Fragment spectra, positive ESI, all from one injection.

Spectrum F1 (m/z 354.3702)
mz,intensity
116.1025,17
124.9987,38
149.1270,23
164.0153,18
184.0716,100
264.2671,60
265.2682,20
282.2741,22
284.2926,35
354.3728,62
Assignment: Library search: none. No formula scored well. By mass alone: 149.1270 C6H17N2O2+. Retention time: 581 s.

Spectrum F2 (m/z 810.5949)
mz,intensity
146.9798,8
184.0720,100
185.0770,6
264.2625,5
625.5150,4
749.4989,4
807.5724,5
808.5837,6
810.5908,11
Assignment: Ion C46H85NO8P+, likely [M+H]+ of C46H84NO8P; structure open. Class: Glycerophospholipids. Estimated probability 0.89. Retention time: 590 s.
Assigned peaks: 184.0720 = C5H15NO4P+

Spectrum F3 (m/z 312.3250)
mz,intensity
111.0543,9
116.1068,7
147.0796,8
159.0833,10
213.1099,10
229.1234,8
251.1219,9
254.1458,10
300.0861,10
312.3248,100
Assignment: Tentative composition C20H42NO+. This scan alone may not settle the call. Retention time: 599 s.

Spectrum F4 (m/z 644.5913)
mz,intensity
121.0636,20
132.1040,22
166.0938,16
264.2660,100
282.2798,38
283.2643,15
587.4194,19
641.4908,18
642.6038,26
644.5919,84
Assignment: Ion formula C40H79NNaO3+; adduct and structure open. Another ion of the same compound would help confirm this. Retention time: 602 s.

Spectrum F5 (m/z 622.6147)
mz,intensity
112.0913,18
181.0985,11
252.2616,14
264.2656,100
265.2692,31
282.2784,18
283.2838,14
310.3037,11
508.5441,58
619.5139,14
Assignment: Tentative composition C40H80NO3+. This scan alone may not settle the call. Some main peaks are unassigned, so the spectrum may be mixed. Retention time: 603 s.

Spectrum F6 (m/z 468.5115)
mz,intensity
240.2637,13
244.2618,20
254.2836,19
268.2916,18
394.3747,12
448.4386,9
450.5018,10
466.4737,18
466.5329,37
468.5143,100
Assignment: Tentative composition C31H66NO+. This scan alone may not settle the call. Retention time: 607 s.

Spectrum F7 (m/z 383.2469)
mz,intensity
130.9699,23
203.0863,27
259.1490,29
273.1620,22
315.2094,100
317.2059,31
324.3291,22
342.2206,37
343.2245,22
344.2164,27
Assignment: Tentative composition C27H31N2+. This scan alone may not settle the call. Some main peaks are unassigned, so the spectrum may be mixed. Retention time: 608 s.

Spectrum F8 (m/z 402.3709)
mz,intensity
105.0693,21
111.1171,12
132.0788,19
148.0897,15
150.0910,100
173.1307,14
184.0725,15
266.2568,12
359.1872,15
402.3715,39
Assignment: Tentative composition C27H48NO+. Estimated probability 0.57. Retention time: 612 s.
Assigned peaks: 105.0693 = C8H9+ | 111.1171 = C8H15+ | 150.0910 = C9H12NO+ | 173.1307 = C13H17+ | 402.3715 = C27H48NO+ precursor

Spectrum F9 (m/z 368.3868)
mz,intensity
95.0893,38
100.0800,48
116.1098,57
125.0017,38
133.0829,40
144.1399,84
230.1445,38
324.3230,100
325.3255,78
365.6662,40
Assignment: Tentative composition C24H50NO+. Retention time: 615 s.

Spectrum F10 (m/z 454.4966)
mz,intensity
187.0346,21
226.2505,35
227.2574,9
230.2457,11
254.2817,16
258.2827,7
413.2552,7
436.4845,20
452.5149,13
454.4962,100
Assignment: Tentative composition C30H64NO+. Retention time: 616 s.

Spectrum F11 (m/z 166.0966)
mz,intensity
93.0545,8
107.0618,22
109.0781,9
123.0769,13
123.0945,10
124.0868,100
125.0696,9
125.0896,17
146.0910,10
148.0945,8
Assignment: Tentative composition C8H12N3O+. Estimated probability 0.70. Retention time: 617 s.
Ranked candidates for C8H11N3O [M+H]+: CC(=O)Nc1cc(C)cc(N)n1 (in silico): 8% | CC(=O)Nc1nc(N)ccc1C (in silico): 3% | something else: 89%
Assigned peaks: 124.0868 = C6H10N3+ | 125.0696 = C6H9N2O+

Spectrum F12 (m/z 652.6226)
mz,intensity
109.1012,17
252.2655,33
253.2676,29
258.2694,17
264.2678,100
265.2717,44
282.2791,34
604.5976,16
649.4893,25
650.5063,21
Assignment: Likely the lipid Cer 41:1;O3 (C41H81NO4, [M+H]+). Some main peaks are unassigned, so the spectrum may be mixed. Retention time: 624 s.

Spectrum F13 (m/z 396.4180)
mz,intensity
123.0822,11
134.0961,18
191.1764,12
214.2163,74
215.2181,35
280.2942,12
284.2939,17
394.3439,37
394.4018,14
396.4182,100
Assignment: Tentative composition C26H54NO+. Retention time: 630 s.

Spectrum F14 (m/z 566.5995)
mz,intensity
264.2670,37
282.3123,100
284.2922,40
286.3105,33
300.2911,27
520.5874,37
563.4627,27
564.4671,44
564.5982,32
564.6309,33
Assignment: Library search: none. No formula scored well. Retention time: 633 s.

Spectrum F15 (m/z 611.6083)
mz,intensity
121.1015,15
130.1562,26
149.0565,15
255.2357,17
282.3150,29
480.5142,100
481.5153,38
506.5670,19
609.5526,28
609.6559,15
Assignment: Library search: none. No formula scored well. By mass alone: 121.1015 C9H13+. Retention time: 635 s.

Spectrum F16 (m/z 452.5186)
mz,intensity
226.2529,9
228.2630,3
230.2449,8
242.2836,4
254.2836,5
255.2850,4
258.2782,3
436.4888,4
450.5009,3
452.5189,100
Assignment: Tentative composition C31H66N+. This scan alone may not settle the call. Retention time: 636 s.

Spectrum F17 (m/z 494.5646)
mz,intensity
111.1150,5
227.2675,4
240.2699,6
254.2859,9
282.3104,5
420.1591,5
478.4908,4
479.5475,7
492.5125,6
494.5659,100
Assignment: Tentative composition C34H72N+. This scan alone may not settle the call. Retention time: 640 s.

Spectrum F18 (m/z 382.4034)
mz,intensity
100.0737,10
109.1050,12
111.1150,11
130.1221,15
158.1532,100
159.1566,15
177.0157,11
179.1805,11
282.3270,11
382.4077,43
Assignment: Tentative composition C25H52NO+. This scan alone may not settle the call. Estimated probability 0.81. Retention time: 643 s.
Assigned peaks: 130.1221 = C7H16NO+ | 158.1532 = C9H20NO+

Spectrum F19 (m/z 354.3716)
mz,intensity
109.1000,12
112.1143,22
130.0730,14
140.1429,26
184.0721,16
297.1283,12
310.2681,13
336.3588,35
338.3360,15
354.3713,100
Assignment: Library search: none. No formula scored well. By mass alone: 140.1429 C9H18N+. Retention time: 643 s.

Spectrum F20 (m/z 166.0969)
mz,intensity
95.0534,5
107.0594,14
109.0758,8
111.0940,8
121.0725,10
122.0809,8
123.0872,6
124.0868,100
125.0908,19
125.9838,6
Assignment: Ion C8H12N3O+, likely [M+H]+ of C8H11N3O; structure open. This scan alone may not settle the call. Estimated probability 0.74. Retention time: 648 s.
Ranked candidates for C8H11N3O [M+H]+: N-(4,6-dimethylpyrimidin-2-yl)acetamide, CC(=O)Nc1nc(C)cc(C)n1: 13% | something else: 87%
Assigned peaks: 107.0594 = C6H7N2+ | 109.0758 = C6H9N2+ | 124.0868 = C6H10N3+

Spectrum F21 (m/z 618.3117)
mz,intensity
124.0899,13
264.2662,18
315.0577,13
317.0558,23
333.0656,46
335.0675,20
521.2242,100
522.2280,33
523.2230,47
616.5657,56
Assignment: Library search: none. No formula scored well. Retention time: 651 s.

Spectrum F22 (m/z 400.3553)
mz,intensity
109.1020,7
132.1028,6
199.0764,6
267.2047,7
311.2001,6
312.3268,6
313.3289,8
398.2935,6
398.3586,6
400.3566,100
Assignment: Tentative composition C27H46NO+. This scan alone may not settle the call. Retention time: 654 s.

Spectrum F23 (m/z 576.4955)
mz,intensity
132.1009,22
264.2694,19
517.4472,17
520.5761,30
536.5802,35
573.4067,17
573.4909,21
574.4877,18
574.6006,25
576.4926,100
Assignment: Tentative composition C34H67NNaO4+. Another ion of the same compound would help confirm this. Retention time: 661 s.

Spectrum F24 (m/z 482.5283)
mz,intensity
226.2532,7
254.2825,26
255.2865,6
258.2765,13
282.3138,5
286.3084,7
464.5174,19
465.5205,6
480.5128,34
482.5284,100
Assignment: Ion C32H68NO+, likely [M+H]+ of C32H67NO; structure open. Class: Organonitrogen compounds. Estimated probability 0.84. Retention time: 664 s.
Ranked candidates for C32H67NO [M+H]+: N-hexadecylhexadecan-1-amine oxide, CCCCCCCCCCCCCCCC[NH+]([O-])CCCCCCCCCCCCCCCC: 26% | CCCCCCCCCCCCCCCCCC[NH+]([O-])CCCCCCCCCCCCCC (in silico): 3% | something else: 71%
Assigned peaks: 226.2532 = C15H32N+ | 254.2825 = C17H36N+ | 258.2765 = C16H36NO+ | 282.3138 = C19H40N+ | 286.3084 = C18H40NO+ | 464.5174 = C32H66N+ | 482.5284 = C32H68NO+ precursor

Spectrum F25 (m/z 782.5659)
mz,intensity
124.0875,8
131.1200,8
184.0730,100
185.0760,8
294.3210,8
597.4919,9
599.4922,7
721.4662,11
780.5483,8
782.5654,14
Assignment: Likely the lipid PC 36:4 (C44H80NO8P, [M+H]+). Estimated probability 0.74. Retention time: 665 s.
Assigned peaks: 184.0730 = C5H15NO4P+ | 782.5654 = C44H81NO8P+ precursor

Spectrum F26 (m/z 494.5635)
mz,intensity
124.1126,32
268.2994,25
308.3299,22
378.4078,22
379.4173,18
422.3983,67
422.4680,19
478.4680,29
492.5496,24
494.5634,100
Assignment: Tentative composition C34H72N+. Some main peaks are unassigned, so the spectrum may be mixed. Retention time: 665 s.

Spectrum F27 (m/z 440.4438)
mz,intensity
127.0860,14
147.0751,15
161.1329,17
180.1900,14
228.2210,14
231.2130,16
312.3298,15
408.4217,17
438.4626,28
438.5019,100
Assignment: Tentative composition C28H58NO2+. Some main peaks are unassigned, so the spectrum may be mixed. Retention time: 667 s.

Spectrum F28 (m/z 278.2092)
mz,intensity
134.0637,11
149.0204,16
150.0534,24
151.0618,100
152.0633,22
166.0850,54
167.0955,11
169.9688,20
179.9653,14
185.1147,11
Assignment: Tentatively 2-Ethylhexyl 4-(dimethylamino)benzoate, CCCCC(CC)COC(=O)c1ccc(N(C)C)cc1 (C17H27NO2, [M+H]+). Class: Benzene and substituted derivatives. Estimated probability 0.56. Retention time: 668 s.
Ranked candidates for C17H27NO2 [M+H]+: 2-Ethylhexyl 4-(dimethylamino)benzoate, CCCCC(CC)COC(=O)c1ccc(N(C)C)cc1: 56% | Terbucarb, CNC(=O)Oc1c(C(C)(C)C)cc(C)cc1C(C)(C)C: 6% | something else: 38%
Assigned peaks: 150.0534 = C8H8NO2+ | 151.0618 = C8H9NO2+• | 166.0850 = C9H12NO2+

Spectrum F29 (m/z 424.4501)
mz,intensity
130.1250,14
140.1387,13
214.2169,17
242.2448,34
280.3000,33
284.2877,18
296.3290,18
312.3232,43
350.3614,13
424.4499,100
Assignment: Tentative composition C28H58NO+. This scan alone may not settle the call. Retention time: 674 s.

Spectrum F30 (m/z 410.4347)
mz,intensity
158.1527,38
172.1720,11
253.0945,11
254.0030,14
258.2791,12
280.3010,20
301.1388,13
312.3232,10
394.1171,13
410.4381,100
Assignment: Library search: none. No formula scored well. Retention time: 679 s.

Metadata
Organism or sample type: Homo sapiens
Acquired on: maXis
Sample metadata: material: cystic fibrosis sputum; dose: pH 6.5; treatment: culture in medium at set pH; clinical group: cystic fibrosis
Study: WinCF pH Experiment Dec 2015
Accession: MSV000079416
